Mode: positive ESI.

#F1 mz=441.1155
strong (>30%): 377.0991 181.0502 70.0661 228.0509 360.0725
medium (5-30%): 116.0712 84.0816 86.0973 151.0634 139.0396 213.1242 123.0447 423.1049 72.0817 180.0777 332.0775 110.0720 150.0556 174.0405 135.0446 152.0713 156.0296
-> Losses from the precursor: H2O to 423.1049. Tentative formulas, best first: C18H21N2O11+ (93% of fragment height). If right, neutral C18H20N2O11, [M+H]+. If C18H21N2O11+: peaks explained: 423.1049 C18H19N2O10+, 377.0991 C17H17N2O8+, 360.0725 C17H14NO8+, 332.0775 C16H14NO7+, 228.0509 C9H10NO6+, 213.1242 C10H17N2O3+, 181.0502 C9H9O4+, 174.0405 C6H8NO5+, 156.0296 C6H6NO4+, 152.0713 C8H10NO2+, 150.0556 C8H8NO2+, 139.0396 C7H7O3+, 135.0446 C8H7O2+, 123.0447 C7H7O2+, 116.0712 C5H10NO2+, 86.0973 C5H12N+, 84.0816 C5H10N+, 72.0817 C4H10N+, 70.0661 C4H8N+. tR 10.2 min.

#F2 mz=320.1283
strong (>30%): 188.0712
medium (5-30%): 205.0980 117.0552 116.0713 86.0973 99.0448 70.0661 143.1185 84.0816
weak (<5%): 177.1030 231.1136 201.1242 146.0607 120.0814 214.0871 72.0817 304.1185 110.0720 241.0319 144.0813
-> Tentative formulas, best first: C12H22N3O5S+ (91% of fragment height); C20H18NO3+ (68% of fragment height). If right, neutral C12H21N3O5S, [M+H]+. If C12H22N3O5S+: peaks explained: 205.0980 C11H13N2O2+, 188.0712 C11H10NO2+, 177.1030 C10H13N2O+, 143.1185 C7H15N2O+, 117.0552 C5H9O3+, 116.0713 C5H10NO2+, 99.0448 C5H7O2+, 86.0973 C5H12N+, 84.0816 C5H10N+, 70.0661 C4H8N+. tR 10.3 min.

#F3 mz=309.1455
strong (>30%): 178.0730 [C6H12NO5+] 221.0453 [C11H9O5+ (loss of C4H12N2)]
medium (5-30%): 84.0817 [C5H10N+] 72.0817 [C4H10N+] 70.0661 [C4H8N+] 89.1082 [C4H13N2+] 86.0973 [C5H12N+] 292.1194 [C15H18NO5+ (loss of NH3)]
weak (<5%): 309.1458 [C15H21N2O5+ (precursor)] 116.0713 [C5H10NO2+] 274.1083 [C15H16NO4+ (loss of H2O + NH3)] 203.0345 130.0869 128.0714 84.0453 237.1491 291.1359 60.0567 120.0814
-> Tentative composition C15H21N2O5+. tR 10.3 min.

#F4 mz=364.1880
strong (>30%): 70.0661 [C4H8N+] 217.1193 [C9H17N2O4+] 120.0814 [C8H10N+] 116.0713 [C5H10NO2+]
medium (5-30%): 221.1293 [C12H17N2O2+] 263.1401 [C14H19N2O3+] 84.0817 [C5H10N+] 86.0973 [C5H12N+] 171.1134 [C8H15N2O2+] 72.0817 [C4H10N+] 346.1269 199.1087 [C9H15N2O3+] 74.0610 [C3H8NO+] 114.0670 [C4H8N3O+] 151.0760 [C9H11O2+] 110.0720 [C5H8N3+] 84.0453 [C4H6NO+] 217.1353 [C13H17N2O+] 130.0868 [C6H12NO2+] 60.0454 [C2H6NO+] 147.0448 [C9H7O2+] 154.0867 [C8H12NO2+]
-> Tentatively Thr-Phe-Pro, CC(O)C(N)C(=O)NC(Cc1ccccc1)C(=O)N1CCCC1C(=O)O or a related isomer (C18H25N3O5, [M+H]+). Class: Carboxylic acids and derivatives. tR 10.3 min.
Structure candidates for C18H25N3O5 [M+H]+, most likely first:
- Thr-Phe-Pro, CC(O)C(N)C(=O)NC(Cc1ccccc1)C(=O)N1CCCC1C(=O)O (0.41)
- Pro-Thr-Phe, CC(O)C(NC(=O)C1CCCN1)C(=O)NC(Cc1ccccc1)C(=O)O (0.04)
- Phe-Thr-Pro, CC(O)C(NC(=O)C(N)Cc1ccccc1)C(=O)N1CCCC1C(=O)O (0.03)
- something else (0.52)

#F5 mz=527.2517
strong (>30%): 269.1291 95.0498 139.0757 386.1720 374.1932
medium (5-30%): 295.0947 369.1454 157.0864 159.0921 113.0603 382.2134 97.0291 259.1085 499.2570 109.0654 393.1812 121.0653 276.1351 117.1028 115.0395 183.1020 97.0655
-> Losses from the precursor: CO to 499.2570. Small ions: 159.0921 C10H11N2+, 121.0653 C8H9O+, 117.1028 C5H13N2O+, 115.0395 C5H7O3+, 113.0603 C6H9O2+, 109.0654 C7H9O+, 97.0655 C6H9O+, 97.0291 C5H5O2+, 95.0498 C6H7O+. Commonly read as 159.0921 (tryptophan immonium), though other structures fit. Tentative formulas, best first: C27H35N4O7+ (100% of fragment height). tR 10.3 min.

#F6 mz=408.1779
strong (>30%): 136.0762 [C8H10NO+] 116.0712 [C5H10NO2+] 120.0814 [C8H10N+] 233.1656 [C14H21N2O+]
medium (5-30%): 86.0972 [C5H12N+] 70.0661 [C4H8N+] 279.1351 [C14H19N2O4+] 293.1144 [C14H17N2O5+] 110.0720 [C5H8N3+] 114.0668 [C4H8N3O+] 84.0816 [C5H10N+] 148.0610 [C5H10NO4+] 72.0817 [C4H10N+]
weak (<5%): 180.0778 [C8H10N3O2+] 261.1449 130.0869 156.0772 326.1975 84.0452 130.0505 262.1086 129.1028
-> Tentatively Tyr-Glu-Pro, NC(Cc1ccc(O)cc1)C(=O)NC(CCC(=O)O)C(=O)N1CCCC1C(=O)O or a related isomer (C19H25N3O7, [M+H]+). Class: Carboxylic acids and derivatives. tR 10.3 min.
Structure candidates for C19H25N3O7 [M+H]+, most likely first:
- NC(CCC(=O)NC(Cc1ccc(O)cc1)C(=O)N1CCCC1C(=O)O)C(=O)O (in silico) (0.13)
- Tyr-Glu-Pro, NC(Cc1ccc(O)cc1)C(=O)NC(CCC(=O)O)C(=O)N1CCCC1C(=O)O (0.04)
- something else (0.83)

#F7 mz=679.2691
strong (>30%): 138.0553 [C7H8NO2+] 150.0778 [C5H12NO4+] 168.0659 [C8H10NO3+] 204.0872 [C8H14NO5+] 301.1402 [C13H21N2O6+] 186.0766 [C8H12NO4+] 148.0608 [C5H10NO4+] 126.0554 [C6H8NO2+]
medium (5-30%): 329.1352 362.0866 144.0659 [C6H10NO3+] 456.7259 291.1194 116.0711 [C5H10NO2+] 96.0450 [C5H6NO+]
weak (<5%): 213.1239 [C10H17N2O3+] 110.0719 [C5H8N3+] 344.0760 102.0556 98.0607 130.0504 133.0513
-> Likely (NAG)(anNAM)-Ae, CC(=O)NC1C(OC2C3COC(O3)C(NC(C)=O)C2OC(C)C(=O)NC(C)C(=O)NC(CCC(=O)O)C(=O)O)OC(CO)C(O)C1O or a close isomer (C27H42N4O16, [M+H]+). tR 10.2 min.
Structure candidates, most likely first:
- (NAG)(anNAM)-Ae, CC(=O)NC1C(OC2C3COC(O3)C(NC(C)=O)C2OC(C)C(=O)NC(C)C(=O)NC(CCC(=O)O)C(=O)O)OC(CO)C(O)C1O as [M+H]+ (0.25)
- (NAG)(NAM)-Ae, CC(=O)NC1C(OC2C(CO)OC(O)C(NC(C)=O)C2OC(C)C(=O)NC(C)C(=O)NC(CCC(=O)O)C(=O)O)OC(CO)C(O)C1O as [M+H-H2O]+ (0.04)
- something else (0.71)

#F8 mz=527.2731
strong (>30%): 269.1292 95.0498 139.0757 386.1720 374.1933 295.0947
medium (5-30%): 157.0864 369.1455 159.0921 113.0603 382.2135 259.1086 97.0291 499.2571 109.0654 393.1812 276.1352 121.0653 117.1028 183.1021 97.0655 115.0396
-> Small ions: 159.0921 C10H11N2+, 121.0653 C8H9O+, 117.1028 C5H13N2O+, 115.0396 C5H7O3+, 113.0603 C6H9O2+, 109.0654 C7H9O+, 97.0655 C6H9O+, 97.0291 C5H5O2+, 95.0498 C6H7O+. Commonly read as 159.0921 (tryptophan immonium), though other structures fit. tR 10.3 min.

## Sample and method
Source given for the study: C57BL/6
Instrument: Q-Exactive
Study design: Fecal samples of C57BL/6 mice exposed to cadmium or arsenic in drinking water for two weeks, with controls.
Method: nanoLC Q-Exactive positive DDA
Data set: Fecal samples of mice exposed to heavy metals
